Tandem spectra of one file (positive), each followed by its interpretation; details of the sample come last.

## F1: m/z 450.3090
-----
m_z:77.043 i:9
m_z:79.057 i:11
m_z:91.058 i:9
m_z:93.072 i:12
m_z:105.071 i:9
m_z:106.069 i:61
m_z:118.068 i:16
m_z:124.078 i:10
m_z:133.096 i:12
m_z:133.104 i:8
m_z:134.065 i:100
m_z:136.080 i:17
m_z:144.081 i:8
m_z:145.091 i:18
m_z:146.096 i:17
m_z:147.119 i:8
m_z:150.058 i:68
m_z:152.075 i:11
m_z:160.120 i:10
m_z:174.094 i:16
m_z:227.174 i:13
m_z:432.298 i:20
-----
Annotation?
Losses from the precursor: H2O to 432.298. Fragments with one fitting formula: 105.071 C8H9+. No formula scored well. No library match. RT 6.7 min.

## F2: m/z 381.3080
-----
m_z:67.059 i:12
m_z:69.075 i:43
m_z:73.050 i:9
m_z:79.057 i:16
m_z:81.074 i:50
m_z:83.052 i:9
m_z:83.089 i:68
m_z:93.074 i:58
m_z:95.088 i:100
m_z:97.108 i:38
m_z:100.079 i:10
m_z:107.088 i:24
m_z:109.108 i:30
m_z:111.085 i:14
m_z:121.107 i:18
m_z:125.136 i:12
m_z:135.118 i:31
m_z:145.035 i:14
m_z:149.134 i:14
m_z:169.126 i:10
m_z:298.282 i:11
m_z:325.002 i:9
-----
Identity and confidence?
Fragments with one fitting formula: 149.134 C11H17+, 135.118 C10H15+. No formula scored well. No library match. RT 11.4 min.

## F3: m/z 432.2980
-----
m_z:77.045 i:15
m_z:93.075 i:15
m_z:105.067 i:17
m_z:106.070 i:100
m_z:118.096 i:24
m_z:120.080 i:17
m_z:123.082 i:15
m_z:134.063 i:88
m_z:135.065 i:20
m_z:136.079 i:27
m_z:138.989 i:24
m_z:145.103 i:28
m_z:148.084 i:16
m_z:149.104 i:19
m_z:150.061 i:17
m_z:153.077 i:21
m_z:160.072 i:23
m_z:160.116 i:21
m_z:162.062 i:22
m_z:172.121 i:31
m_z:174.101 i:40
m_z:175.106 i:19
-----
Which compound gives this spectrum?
Fragments with one fitting formula: 123.082 C8H11O+, 105.067 C3H9N2O2+. No formula scored well. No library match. RT 6.7 min.

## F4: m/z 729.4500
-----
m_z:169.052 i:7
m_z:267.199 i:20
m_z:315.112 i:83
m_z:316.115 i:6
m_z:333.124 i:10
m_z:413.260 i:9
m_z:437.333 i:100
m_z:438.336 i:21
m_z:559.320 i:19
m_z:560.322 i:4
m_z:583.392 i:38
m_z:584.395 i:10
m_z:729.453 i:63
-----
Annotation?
Losses from the precursor: C6H10O4 to 583.392. Fragments with one fitting formula: 169.052 C9H5N4+. No formula scored well. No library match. RT 8.7 min.

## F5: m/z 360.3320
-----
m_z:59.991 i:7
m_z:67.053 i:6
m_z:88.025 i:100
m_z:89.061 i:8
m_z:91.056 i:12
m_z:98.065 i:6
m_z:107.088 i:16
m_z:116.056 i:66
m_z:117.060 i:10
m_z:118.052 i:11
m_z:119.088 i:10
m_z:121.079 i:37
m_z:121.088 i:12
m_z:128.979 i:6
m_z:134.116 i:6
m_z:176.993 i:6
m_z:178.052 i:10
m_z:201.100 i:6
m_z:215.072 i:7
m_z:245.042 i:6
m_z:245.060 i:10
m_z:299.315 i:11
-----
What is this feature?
Fragments with one fitting formula: 89.061 C4H9O2+. No formula scored well. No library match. RT 10.9 min.

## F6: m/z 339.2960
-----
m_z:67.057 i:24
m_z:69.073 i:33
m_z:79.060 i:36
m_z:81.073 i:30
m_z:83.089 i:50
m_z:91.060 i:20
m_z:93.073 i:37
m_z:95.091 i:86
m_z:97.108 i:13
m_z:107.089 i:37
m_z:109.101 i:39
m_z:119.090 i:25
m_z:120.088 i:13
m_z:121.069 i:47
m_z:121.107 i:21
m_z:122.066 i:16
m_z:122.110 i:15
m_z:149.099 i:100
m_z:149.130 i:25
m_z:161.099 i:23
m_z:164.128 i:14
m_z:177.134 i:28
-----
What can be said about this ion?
Fragments with one fitting formula: 109.101 C8H13+. No formula scored well. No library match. RT 9.5 min.

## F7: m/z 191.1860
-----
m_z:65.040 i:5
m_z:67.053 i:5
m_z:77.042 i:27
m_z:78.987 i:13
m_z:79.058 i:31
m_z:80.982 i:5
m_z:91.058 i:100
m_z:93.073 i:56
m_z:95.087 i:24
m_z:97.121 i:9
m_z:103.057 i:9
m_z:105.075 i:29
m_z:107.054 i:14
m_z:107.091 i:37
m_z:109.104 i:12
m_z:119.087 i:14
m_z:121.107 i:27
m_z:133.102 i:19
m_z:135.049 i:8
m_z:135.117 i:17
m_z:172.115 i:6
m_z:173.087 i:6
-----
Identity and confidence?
No formula scored well. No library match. RT 6.8 min.

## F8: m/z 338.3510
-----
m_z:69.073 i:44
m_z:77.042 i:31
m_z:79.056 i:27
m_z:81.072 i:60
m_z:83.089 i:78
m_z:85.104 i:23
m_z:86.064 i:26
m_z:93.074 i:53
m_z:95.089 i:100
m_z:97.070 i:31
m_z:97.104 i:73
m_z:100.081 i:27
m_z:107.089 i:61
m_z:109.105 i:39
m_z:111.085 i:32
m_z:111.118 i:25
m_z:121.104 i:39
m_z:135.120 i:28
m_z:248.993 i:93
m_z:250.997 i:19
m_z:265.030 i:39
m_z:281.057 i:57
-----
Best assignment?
Fragments with one fitting formula: 111.118 C8H15+. No formula scored well. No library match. RT 11.1 min.

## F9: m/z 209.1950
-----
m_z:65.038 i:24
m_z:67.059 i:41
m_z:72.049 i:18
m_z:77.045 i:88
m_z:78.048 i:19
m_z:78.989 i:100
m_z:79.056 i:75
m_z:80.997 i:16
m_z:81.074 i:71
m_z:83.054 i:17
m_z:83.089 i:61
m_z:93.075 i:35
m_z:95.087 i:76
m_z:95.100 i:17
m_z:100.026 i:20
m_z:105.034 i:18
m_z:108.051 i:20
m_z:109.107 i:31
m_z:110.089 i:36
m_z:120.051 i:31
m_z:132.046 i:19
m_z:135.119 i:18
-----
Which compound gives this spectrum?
No formula scored well. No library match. RT 12.5 min.

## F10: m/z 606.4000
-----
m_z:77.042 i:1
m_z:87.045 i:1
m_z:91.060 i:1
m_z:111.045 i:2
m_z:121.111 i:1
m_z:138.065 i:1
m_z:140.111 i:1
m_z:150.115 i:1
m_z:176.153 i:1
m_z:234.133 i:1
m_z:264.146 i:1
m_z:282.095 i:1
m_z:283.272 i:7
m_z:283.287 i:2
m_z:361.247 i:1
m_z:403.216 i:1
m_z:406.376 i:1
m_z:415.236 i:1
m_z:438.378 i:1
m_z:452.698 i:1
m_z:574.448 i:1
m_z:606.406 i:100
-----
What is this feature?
Fragments with one fitting formula: 111.045 C6H7O2+, 87.045 C4H7O2+. No formula scored well. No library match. RT 10.5 min.

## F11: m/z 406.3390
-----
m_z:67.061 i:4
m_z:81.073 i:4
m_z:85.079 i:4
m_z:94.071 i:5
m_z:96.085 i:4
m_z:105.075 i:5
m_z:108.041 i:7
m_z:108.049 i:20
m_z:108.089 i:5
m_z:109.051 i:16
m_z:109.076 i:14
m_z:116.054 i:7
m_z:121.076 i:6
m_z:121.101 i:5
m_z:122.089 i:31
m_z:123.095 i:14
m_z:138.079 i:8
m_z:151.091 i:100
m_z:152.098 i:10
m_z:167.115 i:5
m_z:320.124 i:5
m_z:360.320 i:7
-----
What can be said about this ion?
Fragments with one fitting formula: 121.076 C7H9N2+, 109.076 C6H9N2+. No formula scored well. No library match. RT 12.1 min.

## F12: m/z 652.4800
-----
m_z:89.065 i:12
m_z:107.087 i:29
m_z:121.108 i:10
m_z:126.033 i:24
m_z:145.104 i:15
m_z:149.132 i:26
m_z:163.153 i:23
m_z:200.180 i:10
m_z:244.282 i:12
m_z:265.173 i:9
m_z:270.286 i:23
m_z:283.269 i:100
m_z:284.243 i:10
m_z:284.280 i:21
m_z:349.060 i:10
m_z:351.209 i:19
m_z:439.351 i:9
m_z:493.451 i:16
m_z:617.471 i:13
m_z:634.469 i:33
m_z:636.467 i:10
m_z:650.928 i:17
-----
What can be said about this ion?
Losses from the precursor: H2O to 634.469. Fragments with one fitting formula: 107.087 C8H11+. No formula scored well. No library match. RT 10.4 min.

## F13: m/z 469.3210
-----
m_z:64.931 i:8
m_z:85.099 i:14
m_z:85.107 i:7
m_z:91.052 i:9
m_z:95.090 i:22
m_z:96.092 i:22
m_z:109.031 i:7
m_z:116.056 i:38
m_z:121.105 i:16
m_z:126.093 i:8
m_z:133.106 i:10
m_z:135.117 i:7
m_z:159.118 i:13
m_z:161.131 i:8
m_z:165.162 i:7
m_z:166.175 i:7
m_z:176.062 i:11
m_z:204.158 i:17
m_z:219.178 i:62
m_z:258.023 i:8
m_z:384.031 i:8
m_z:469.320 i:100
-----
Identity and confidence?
Fragments with one fitting formula: 159.118 C12H15+. No formula scored well. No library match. RT 9.8 min.

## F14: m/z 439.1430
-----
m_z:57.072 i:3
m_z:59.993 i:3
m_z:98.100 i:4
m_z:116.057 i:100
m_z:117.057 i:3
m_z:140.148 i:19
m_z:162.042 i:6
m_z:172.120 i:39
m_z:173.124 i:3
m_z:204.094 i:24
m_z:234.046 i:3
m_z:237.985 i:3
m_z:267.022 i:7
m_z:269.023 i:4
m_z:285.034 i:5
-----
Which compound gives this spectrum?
Fragments with one fitting formula: 172.120 C6H14N5O+. Tentative formulas, best first: C17H23N6O6S+ 0.09. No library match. RT 11.1 min.

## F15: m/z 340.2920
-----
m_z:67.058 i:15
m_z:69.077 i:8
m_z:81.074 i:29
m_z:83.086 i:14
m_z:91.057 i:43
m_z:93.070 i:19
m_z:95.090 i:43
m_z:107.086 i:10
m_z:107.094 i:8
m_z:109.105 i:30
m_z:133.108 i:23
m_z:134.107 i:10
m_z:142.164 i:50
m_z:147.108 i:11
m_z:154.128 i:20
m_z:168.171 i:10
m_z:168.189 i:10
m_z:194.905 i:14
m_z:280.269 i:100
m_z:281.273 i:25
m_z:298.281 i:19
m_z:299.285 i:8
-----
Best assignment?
Losses from the precursor: C2H2O to 298.281. Fragments with one fitting formula: 107.086 C8H11+, 83.086 C6H11+. No formula scored well. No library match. RT 7.9 min.

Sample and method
Sample origin: Burkholderia glumae
Acquired on: Xevo G2 Q-Tof
Preparation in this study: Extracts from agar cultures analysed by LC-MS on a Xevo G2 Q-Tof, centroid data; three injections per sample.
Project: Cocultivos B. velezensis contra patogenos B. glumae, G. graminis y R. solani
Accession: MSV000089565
